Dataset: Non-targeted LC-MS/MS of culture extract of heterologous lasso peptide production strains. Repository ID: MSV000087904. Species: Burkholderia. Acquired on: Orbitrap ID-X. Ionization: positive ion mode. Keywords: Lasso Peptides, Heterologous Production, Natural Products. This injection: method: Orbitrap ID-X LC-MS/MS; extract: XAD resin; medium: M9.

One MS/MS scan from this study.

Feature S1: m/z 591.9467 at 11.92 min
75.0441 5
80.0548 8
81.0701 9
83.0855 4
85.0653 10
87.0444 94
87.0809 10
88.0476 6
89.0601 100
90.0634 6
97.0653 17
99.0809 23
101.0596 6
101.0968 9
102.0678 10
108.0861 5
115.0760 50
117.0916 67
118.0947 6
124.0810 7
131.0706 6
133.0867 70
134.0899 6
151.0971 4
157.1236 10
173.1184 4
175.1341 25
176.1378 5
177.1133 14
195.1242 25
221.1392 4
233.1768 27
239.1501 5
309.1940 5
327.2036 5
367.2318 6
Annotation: Low-mass fragments fit 131.0706 C6H11O3+, 101.0596 C5H9O2+, 99.0809 C6H11O+, 89.0601 C4H9O2+, 87.0809 C5H11O+, 87.0444 C4H7O2+, 81.0701 C6H9+. Often a marker: 89.0601 (polyethylene glycol unit); isomers are possible. No confident formula. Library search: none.
